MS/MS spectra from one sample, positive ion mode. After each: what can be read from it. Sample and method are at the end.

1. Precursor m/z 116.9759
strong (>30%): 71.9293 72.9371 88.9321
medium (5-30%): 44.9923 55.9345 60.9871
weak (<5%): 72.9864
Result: Reads as inorganic or metal-containing ion. Eluted at 81.4 min.

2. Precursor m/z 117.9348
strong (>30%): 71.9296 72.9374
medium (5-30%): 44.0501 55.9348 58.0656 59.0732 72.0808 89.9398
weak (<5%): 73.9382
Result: Probably not a sample metabolite as such: iron adduct ion, FeCH2O3+. Eluted at 81.4 min.

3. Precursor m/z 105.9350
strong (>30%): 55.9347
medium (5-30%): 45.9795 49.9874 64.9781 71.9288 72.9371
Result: Reads as inorganic or metal-containing ion. Eluted at 81.4 min.

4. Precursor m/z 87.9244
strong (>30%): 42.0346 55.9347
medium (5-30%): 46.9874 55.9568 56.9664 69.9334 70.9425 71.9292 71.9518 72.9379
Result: Reads as inorganic or metal-containing ion. Eluted at 81.5 min.

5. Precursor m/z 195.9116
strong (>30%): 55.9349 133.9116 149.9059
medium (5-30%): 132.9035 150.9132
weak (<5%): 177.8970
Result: Reads as inorganic or metal-containing ion. Eluted at 81.5 min.

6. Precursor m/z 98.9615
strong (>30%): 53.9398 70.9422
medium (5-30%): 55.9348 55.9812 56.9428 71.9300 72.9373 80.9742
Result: Reads as inorganic or metal-containing ion. Eluted at 81.5 min.

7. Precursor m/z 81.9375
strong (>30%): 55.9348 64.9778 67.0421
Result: Reads as inorganic or metal-containing ion. Eluted at 81.6 min.

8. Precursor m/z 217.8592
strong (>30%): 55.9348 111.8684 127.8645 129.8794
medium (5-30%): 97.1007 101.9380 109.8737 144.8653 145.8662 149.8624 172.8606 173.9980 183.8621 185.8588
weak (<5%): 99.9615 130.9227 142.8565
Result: Reads as inorganic or metal-containing ion. Eluted at 81.7 min.

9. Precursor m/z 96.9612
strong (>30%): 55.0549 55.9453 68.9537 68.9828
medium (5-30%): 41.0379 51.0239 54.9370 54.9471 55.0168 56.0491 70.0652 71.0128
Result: Reads as inorganic or metal-containing ion. Eluted at 81.8 min.

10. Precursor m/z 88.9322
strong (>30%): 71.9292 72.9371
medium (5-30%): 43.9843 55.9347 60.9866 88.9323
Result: Reads as inorganic or metal-containing ion. Eluted at 81.8 min.

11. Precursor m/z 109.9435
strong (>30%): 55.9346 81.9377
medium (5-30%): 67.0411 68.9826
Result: Reads as inorganic or metal-containing ion. Eluted at 81.9 min.

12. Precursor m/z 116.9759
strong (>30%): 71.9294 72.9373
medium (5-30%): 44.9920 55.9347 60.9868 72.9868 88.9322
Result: Reads as inorganic or metal-containing ion. Eluted at 82.0 min.

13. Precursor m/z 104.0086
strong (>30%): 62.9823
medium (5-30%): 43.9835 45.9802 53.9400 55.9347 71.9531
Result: Reads as inorganic or metal-containing ion. Eluted at 82.0 min.

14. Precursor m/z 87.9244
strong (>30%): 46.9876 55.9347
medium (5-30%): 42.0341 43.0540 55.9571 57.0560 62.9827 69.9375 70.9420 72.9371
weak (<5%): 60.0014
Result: Reads as inorganic or metal-containing ion. Eluted at 82.1 min.

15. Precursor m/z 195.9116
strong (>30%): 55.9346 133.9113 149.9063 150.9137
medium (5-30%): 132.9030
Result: Reads as inorganic or metal-containing ion. Eluted at 82.1 min.

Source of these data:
Organism or sample type: Homo sapiens
Instrument: 6545 Q-TOF LC/MS
Project: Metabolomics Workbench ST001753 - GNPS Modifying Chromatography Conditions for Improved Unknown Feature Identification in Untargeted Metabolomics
